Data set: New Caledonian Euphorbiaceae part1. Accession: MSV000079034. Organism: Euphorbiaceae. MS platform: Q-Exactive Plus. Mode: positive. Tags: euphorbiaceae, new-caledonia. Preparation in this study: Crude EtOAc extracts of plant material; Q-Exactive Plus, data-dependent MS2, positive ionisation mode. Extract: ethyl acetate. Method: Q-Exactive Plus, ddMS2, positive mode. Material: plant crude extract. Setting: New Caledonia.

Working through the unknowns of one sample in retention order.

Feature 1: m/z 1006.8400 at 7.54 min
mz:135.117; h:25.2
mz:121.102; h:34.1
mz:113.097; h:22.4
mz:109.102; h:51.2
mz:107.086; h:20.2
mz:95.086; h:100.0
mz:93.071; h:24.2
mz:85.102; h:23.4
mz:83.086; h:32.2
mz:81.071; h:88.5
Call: Fragments with one fitting formula: 113.097 C7H13O+, 109.102 C8H13+, 107.086 C8H11+, 95.086 C7H11+, 93.071 C7H9+, 85.102 C6H13+, 83.086 C6H11+, 81.071 C6H9+.

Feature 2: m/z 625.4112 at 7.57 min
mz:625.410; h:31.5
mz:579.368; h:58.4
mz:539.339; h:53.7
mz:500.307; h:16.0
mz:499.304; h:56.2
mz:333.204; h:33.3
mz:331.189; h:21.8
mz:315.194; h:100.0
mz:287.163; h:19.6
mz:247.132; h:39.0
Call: Unassigned.

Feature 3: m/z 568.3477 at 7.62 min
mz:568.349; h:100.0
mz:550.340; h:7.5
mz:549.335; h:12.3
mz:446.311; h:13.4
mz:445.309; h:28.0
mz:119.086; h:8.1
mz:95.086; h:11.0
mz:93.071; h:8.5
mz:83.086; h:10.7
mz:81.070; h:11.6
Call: Tentative composition C36H48NaO4+. What was isolated is the M+1 isotope of that ion. Confidence 0.72.

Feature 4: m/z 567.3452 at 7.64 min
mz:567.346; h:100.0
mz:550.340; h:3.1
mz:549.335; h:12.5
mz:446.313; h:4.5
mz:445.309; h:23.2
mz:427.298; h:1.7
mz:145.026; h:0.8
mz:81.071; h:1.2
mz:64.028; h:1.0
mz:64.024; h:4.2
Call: Fragments with one fitting formula: 81.071 C6H9+.

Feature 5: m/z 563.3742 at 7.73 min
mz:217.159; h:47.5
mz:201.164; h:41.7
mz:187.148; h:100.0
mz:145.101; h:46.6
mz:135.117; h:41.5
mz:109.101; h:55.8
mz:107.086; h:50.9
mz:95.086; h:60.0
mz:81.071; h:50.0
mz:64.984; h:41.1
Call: Fragments with one fitting formula: 109.101 C8H13+, 107.086 C8H11+, 95.086 C7H11+, 81.071 C6H9+.

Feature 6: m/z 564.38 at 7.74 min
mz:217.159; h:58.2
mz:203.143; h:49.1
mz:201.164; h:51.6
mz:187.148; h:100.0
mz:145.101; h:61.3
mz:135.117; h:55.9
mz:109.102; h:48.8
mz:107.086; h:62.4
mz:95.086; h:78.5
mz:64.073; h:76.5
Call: Fragments with one fitting formula: 109.102 C8H13+, 107.086 C8H11+, 95.086 C7H11+.

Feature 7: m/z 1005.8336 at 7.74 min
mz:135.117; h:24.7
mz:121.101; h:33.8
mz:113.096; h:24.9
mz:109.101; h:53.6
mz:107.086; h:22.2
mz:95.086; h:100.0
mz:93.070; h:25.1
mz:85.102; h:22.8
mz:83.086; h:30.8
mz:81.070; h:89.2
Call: Fragments with one fitting formula: 109.101 C8H13+, 107.086 C8H11+, 95.086 C7H11+, 93.070 C7H9+, 85.102 C6H13+, 83.086 C6H11+, 81.070 C6H9+.

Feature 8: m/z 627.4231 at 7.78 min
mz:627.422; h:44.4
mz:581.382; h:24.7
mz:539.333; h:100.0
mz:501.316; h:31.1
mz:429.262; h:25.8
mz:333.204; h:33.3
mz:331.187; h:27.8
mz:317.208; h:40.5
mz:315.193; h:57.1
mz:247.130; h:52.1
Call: No annotation.

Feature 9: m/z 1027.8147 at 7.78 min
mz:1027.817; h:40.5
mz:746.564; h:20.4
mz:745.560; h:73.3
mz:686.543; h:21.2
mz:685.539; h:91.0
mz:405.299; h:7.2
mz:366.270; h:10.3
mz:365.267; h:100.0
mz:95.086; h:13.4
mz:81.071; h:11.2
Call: Fragments with one fitting formula: 95.086 C7H11+, 81.071 C6H9+.

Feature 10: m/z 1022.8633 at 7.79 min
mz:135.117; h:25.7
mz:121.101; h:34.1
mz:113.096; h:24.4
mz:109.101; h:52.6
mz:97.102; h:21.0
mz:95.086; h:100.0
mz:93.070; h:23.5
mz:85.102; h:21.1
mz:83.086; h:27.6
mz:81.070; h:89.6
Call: Fragments with one fitting formula: 109.101 C8H13+, 97.102 C7H13+, 95.086 C7H11+, 93.070 C7H9+, 85.102 C6H13+, 83.086 C6H11+, 81.070 C6H9+.

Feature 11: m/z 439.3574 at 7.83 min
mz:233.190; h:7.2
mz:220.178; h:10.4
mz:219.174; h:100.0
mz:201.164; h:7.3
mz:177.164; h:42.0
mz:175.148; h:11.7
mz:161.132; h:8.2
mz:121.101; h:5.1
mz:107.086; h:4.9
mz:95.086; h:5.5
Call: Fragments with one fitting formula: 161.132 C12H17+, 95.086 C7H11+.

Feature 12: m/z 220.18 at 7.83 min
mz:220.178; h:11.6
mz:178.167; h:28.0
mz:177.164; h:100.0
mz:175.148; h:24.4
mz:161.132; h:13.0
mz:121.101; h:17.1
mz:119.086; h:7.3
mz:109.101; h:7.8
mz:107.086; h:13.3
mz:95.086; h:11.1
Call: Fragments with one fitting formula: 161.132 C12H17+, 119.086 C9H11+, 109.101 C8H13+, 107.086 C8H11+, 95.086 C7H11+.

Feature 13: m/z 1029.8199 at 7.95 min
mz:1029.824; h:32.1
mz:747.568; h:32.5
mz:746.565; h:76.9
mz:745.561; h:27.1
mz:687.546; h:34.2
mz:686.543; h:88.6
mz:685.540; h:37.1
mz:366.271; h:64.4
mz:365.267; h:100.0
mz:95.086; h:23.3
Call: Fragments with one fitting formula: 95.086 C7H11+.

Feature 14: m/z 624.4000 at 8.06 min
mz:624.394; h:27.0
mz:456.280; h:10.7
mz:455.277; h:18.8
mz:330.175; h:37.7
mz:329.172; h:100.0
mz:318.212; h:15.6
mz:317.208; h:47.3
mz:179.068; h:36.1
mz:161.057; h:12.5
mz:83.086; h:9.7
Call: Fragments with one fitting formula: 83.086 C6H11+.

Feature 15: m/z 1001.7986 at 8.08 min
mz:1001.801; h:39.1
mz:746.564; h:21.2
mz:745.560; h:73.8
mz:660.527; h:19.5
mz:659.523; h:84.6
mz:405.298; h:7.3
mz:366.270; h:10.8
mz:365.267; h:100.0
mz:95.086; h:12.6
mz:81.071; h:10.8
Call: Fragments with one fitting formula: 95.086 C7H11+, 81.071 C6H9+.
